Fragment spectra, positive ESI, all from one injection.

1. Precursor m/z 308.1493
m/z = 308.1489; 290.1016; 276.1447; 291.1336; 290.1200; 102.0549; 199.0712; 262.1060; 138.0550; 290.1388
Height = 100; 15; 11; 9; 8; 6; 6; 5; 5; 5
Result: Best ion formula, uncertain: C16H22NO5+. This ion alone may not settle the call. It comes off at 424 s.

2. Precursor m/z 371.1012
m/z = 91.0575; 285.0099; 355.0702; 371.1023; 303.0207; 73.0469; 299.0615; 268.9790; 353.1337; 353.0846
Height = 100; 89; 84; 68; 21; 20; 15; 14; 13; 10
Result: Tentatively COC(=O)CCN1CCN(c2cccc(SC(F)(F)F)c2)CC1 or a related isomer (C15H19F3N2O2S, [M+Na]+). Estimated probability 0.53. It comes off at 425 s.
Peak assignments: 91.0575: C4H11S+; 355.0702: C14H15F3N2NaO2S+; 371.1023: precursor

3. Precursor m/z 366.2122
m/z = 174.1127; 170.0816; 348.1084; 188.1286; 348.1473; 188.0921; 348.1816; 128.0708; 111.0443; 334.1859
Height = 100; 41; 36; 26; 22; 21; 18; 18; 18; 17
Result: Ion C16H32NO8+, likely [M+H]+ of C16H31NO8; structure open. Estimated probability 0.81. It comes off at 430 s.
Peak assignments: 111.0443: C6H7O2+; 128.0708: C6H10NO2+; 170.0816: C8H12NO3+; 174.1127: C8H16NO3+; 188.0921: C8H14NO4+; 188.1286: C9H18NO3+; 334.1859: C15H28NO7+

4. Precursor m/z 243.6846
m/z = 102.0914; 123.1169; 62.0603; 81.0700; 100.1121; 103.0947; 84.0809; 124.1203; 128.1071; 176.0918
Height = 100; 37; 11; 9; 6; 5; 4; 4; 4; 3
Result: No confident match or formula. It comes off at 444 s.

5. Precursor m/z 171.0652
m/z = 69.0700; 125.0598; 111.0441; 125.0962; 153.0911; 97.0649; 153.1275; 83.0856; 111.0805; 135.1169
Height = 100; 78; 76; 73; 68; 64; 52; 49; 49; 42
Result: Ion C8H11O4+, likely [M+H]+ of C8H10O4; structure open. Estimated probability 0.90. It comes off at 445 s.
Peak assignments: 69.0700: C5H9+; 83.0856: C6H11+; 97.0649: C6H9O+; 111.0441: C6H7O2+; 125.0598: C7H9O2+

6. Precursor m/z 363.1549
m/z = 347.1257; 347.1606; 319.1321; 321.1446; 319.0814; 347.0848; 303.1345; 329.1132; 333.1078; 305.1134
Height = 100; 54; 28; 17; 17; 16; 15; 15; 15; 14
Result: Best ion formula, uncertain: C18H23N2O6+. This scan alone may not settle the call. It comes off at 446 s.

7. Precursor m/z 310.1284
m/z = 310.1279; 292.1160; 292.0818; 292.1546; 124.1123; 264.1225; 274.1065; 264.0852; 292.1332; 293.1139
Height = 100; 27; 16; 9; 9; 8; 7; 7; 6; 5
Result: Ion C15H20NO6+, likely [M+H]+ of C15H19NO6; structure open. It comes off at 448 s.

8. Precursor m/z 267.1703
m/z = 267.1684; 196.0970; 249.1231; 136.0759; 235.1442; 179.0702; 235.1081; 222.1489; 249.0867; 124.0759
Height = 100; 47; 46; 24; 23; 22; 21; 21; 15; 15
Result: Losses from the precursor: CH4O to 235.1442, CH3NO to 222.1489. Fragments with one fitting formula: 136.0759 C8H10NO+, 124.0759 C7H10NO+. Possible markers: 136.0759 (tyrosine immonium). It comes off at 451 s.

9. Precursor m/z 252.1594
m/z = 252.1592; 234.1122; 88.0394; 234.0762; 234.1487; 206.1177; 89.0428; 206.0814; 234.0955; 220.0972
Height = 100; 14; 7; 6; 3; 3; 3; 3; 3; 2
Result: Best ion formula, uncertain: C14H22NO3+. It comes off at 451 s.

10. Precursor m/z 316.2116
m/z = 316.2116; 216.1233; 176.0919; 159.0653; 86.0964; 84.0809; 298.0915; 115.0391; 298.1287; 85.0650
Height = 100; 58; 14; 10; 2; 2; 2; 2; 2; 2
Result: Tentatively COC(=O)CCC(=O)OCCN1C(C)(C)CC(O)CC1(C)C (C16H29NO5, [M+H]+). Estimated probability 0.63. It comes off at 452 s.
Ranked candidates for C16H29NO5 [M+H]+: COC(=O)CCC(=O)OCCN1C(C)(C)CC(O)CC1(C)C 0.63; C=C(CC(=O)OC)OOCCN1C(C)(C)CC(O)CC1(C)C 0.06; COC(=O)CCC(=O)OCCN1C(C)(C)CCC(O)C1(C)C 0.03; none of these 0.28
Peak assignments: 86.0964: C5H12N+; 159.0653: C7H11O4+; 176.0919: C7H14NO4+; 216.1233: C10H18NO4+; 316.2116: precursor

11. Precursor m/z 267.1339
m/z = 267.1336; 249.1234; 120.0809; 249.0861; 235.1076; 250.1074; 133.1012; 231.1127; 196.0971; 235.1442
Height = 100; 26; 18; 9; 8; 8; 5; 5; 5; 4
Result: Ion C13H19N2O4+, likely [M+H]+ of C13H18N2O4; structure open. Estimated probability 0.78. It comes off at 453 s.
Peak assignments: 120.0809: C8H10N+; 133.1012: C10H13+; 196.0971: C10H14NO3+; 231.1127: C13H15N2O2+; 235.1076: C12H15N2O3+; 249.1234: C13H17N2O3+; 250.1074: C13H16NO4+; 267.1336: precursor

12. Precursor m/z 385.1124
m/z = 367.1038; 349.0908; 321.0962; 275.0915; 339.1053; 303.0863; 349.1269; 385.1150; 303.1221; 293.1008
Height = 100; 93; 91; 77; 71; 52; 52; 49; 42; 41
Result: Ion C17H21O10+, likely [M+H]+ of C17H20O10; structure open. Estimated probability 0.83. It comes off at 472 s.
Peak assignments: 275.0915: C15H15O5+; 303.0863: C16H15O6+; 321.0962: C16H17O7+; 385.1150: precursor

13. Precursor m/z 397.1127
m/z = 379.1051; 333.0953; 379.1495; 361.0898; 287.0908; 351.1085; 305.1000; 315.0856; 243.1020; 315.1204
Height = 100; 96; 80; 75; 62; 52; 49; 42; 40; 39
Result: Ion C18H21O10+, likely [M+H]+ of C18H20O10; structure open. This scan alone may not settle the call. Estimated probability 0.84. It comes off at 477 s.
Peak assignments: 243.1020: C15H15O3+; 287.0908: C16H15O5+; 315.0856: C17H15O6+; 351.1085: C17H19O8+

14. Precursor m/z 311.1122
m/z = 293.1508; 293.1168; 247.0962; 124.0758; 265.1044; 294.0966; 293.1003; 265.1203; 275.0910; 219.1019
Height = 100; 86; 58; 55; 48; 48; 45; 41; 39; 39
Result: Ion C15H19O7+, likely [M+H]+ of C15H18O7; structure open. It comes off at 489 s.

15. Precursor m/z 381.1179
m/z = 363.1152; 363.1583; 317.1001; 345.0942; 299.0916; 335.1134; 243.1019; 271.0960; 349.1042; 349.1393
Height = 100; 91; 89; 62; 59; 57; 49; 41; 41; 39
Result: Losses from the precursor: CH2O2 to 335.1134. It comes off at 493 s.

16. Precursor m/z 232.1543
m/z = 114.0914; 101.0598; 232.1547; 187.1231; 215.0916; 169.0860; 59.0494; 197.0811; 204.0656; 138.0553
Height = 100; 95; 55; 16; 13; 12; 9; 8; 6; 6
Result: Fragments with one fitting formula: 114.0914 C6H12NO+, 101.0598 C5H9O2+, 59.0494 C3H7O+. Tentative formulas, best first: C11H22NO4+ (score 0.34, explains 63%). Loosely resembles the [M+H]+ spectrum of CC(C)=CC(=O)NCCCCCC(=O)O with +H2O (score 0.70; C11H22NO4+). It comes off at 511 s.

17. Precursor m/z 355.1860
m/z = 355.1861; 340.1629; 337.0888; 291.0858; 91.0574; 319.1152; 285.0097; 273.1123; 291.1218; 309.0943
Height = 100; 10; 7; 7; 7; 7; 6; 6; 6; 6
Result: Unassigned. It comes off at 513 s.

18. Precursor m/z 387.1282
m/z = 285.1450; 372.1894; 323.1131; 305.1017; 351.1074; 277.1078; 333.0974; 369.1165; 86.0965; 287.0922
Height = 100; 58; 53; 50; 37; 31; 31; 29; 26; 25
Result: Losses from the precursor: 2 H2O to 351.1074, 3 H2O to 333.0974, CH2O2 + H2O to 323.1131. Fragments with one fitting formula: 86.0965 C5H12N+. Possible markers: 86.0965 (leucine or isoleucine immonium). It comes off at 530 s.

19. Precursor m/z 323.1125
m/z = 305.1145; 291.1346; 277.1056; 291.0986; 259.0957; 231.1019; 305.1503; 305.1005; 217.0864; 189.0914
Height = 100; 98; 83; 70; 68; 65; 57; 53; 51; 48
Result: Ion C16H19O7+, likely [M+H]+ of C16H18O7; structure open. It comes off at 572 s.

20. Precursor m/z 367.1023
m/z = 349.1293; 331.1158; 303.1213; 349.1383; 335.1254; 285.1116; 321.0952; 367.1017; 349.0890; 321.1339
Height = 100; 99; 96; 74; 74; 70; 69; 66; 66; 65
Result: Best ion formula, uncertain: C17H19O9+. Estimated probability 0.56. It comes off at 577 s.

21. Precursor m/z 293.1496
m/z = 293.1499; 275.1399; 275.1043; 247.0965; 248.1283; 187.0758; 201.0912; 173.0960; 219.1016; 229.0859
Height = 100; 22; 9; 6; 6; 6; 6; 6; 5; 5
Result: Ion formula C15H21N2O4+; adduct and structure open. This scan alone may not settle the call. Estimated probability 0.95. It comes off at 586 s.
Peak assignments: 173.0960: C12H13O+; 187.0758: C12H11O2+; 201.0912: C13H13O2+; 219.1016: C13H15O3+; 229.0859: C14H13O3+; 247.0965: C14H15O4+; 248.1283: C14H18NO3+; 275.1399: C15H19N2O3+; 293.1499: precursor

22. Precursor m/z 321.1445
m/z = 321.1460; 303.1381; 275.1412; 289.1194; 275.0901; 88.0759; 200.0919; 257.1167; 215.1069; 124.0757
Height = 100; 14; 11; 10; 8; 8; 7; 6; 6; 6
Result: Ion C16H21N2O5+, likely [M+H]+ of C16H20N2O5; structure open. Estimated probability 0.76. It comes off at 616 s.
Ranked candidates for C16H20N2O5 [M+H]+: CC1CCC2C(OC(=O)C23CCN=N3)C(C)(O)C12C=CC(=O)O2 0.06; CC1CCC2C(OC(=O)C23CCN=N3)C2(C)OC(=O)C=CC12O 0.06; none of these 0.88
Peak assignments: 88.0759: C4H10NO+; 124.0757: C7H10NO+; 200.0919: C9H14NO4+; 215.1069: C14H15O2+; 289.1194: C15H17N2O4+; 321.1460: precursor

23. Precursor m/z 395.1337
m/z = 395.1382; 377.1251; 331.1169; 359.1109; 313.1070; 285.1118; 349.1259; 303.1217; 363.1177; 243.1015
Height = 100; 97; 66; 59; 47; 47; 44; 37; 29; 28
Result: Losses from the precursor: CH2O2 + H2O to 331.1169. It comes off at 640 s.

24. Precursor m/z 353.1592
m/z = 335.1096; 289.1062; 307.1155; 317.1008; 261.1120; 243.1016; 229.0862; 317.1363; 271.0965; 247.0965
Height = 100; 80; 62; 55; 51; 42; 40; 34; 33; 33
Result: Ion C18H25O7+, likely [M+H]+ of C18H24O7; structure open. Estimated probability 0.95. It comes off at 641 s.
Peak assignments: 243.1016: C15H15O3+; 247.0965: C14H15O4+; 261.1120: C15H17O4+; 271.0965: C16H15O4+

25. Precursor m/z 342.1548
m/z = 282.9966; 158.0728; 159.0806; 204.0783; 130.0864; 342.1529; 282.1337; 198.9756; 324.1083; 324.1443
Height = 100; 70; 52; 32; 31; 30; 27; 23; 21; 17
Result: Best ion formula, uncertain: C16H24NO7+. This ion alone may not settle the call. Estimated probability 0.64. It comes off at 655 s.
Peak assignments: 158.0728: C11H10O+•; 159.0806: C11H11O+; 204.0783: C12H12O3+•; 282.1337: C14H20NO5+; 324.1443: C16H22NO6+; 342.1529: precursor

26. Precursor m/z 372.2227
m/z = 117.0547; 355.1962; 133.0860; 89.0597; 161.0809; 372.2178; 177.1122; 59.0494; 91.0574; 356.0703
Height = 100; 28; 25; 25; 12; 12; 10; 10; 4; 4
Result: Likely COC(=O)COCCOCCOCCOCCOCCOCCO (C15H30O9, [M+NH4]+). Likely class: Carboxylic acids and derivatives. Estimated probability 0.72. It comes off at 676 s.
Ranked candidates for C15H30O9 [M+NH4]+: COC(=O)COCCOCCOCCOCCOCCOCCO 0.72; O=C(O)CCOCCOCCOCCOCCOCCOCCO 0.05; none of these 0.23
Peak assignments: 59.0494: C3H7O+; 89.0597: C4H9O2+ (*CCOCCO); 117.0547: C5H9O3+; 133.0860: C6H13O3+ (*CCOCCOCCO); 161.0809: C7H13O4+; 177.1122: C8H17O4+ (*CCOCCOCCOCCO); 355.1962: C15H31O9+

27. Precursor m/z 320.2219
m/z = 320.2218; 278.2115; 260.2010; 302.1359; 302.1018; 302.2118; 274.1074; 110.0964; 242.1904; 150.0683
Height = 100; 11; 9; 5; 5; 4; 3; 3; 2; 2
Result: Ion C19H30NO3+, likely [M+H]+ of C19H29NO3; structure open. Estimated probability 0.79. It comes off at 683 s.
Peak assignments: 110.0964: C7H12N+; 150.0683: C9H10O2+•; 242.1904: C17H24N+; 260.2010: C17H26NO+; 278.2115: C17H28NO2+; 302.2118: C19H28NO2+; 320.2218: precursor

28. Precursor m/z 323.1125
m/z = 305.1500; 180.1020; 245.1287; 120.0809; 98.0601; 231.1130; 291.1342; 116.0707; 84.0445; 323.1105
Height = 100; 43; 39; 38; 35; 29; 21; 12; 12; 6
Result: Reads as calcium adduct ion (CaC10H23N2O7+). Estimated probability 0.55. It comes off at 690 s.

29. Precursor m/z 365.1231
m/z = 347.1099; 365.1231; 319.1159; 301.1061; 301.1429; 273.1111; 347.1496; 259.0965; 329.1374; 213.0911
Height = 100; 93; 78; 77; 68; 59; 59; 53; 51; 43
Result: Losses from the precursor: CH2O2 + H2O to 301.1061. It comes off at 691 s.

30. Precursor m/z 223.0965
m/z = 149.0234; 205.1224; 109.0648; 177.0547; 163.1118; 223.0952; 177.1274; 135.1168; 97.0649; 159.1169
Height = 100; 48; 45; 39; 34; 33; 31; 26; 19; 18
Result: Tentatively Diethyl phthalate, CCOC(=O)c1ccccc1C(=O)OCC or a related isomer (C12H14O4, [M+H]+). Estimated probability 0.59. It comes off at 696 s.
Ranked candidates for C12H14O4 [M+H]+: Diethyl phthalate, CCOC(=O)c1ccccc1C(=O)OCC 0.23; none of these 0.77
Peak assignments: 97.0649: C6H9O+; 109.0648: C7H9O+; 135.1168: C10H15+; 149.0234: C8H5O3+; 177.0547: C10H9O3+; 223.0952: precursor

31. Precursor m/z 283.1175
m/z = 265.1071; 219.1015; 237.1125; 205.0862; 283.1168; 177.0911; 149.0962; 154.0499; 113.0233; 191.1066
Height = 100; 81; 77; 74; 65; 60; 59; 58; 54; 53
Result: Tentatively CC1CCC2C(=O)C(=O)OC3OC4(C)CCC1C32OO4 or a related isomer (C14H18O6, [M+H]+). Estimated probability 0.51. It comes off at 700 s.
Ranked candidates for C14H18O6 [M+H]+: CC1CCC2C(=O)C(=O)OC3OC4(C)CCC1C32OO4 0.21; none of these 0.79
Peak assignments: 113.0233: C5H5O3+; 149.0962: C10H13O+; 177.0911: C11H13O2+; 191.1066: C12H15O2+; 205.0862: C12H13O3+; 219.1015: C13H15O3+; 237.1125: C13H17O4+; 265.1071: C14H17O5+; 283.1168: precursor

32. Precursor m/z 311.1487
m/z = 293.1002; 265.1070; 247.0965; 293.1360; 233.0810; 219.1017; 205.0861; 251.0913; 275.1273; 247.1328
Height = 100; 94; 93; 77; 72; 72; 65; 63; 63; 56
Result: Ion C16H23O6+, likely [M+H]+ of C16H22O6; structure open. Estimated probability 0.93. It comes off at 703 s.
Peak assignments: 205.0861: C12H13O3+; 219.1017: C13H15O3+; 233.0810: C13H13O4+; 247.0965: C14H15O4+; 247.1328: C15H19O3+; 251.0913: C13H15O5+; 265.1070: C14H17O5+; 275.1273: C16H19O4+

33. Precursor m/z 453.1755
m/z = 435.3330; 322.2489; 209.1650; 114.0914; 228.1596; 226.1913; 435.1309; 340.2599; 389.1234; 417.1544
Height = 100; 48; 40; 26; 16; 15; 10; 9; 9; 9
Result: Fragments with one fitting formula: 114.0914 C6H12NO+. It comes off at 717 s.

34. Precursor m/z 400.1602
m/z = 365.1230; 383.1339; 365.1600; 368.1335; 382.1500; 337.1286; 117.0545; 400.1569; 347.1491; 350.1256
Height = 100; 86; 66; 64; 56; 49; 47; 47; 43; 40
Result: Ion formula C18H26NO9+; adduct and structure open. This scan alone may not settle the call. Estimated probability 0.98. It comes off at 737 s.
Peak assignments: 117.0545: C5H9O3+; 337.1286: C17H21O7+; 365.1230: C18H21O8+; 368.1335: C17H22NO8+; 382.1500: C18H24NO8+; 383.1339: C18H23O9+; 400.1569: precursor

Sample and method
Source given for the study: environmental samples
Extract: PPL solid-phase extraction
Method: laboratory 24
Material: algae extract 5% in marine DOM
Title: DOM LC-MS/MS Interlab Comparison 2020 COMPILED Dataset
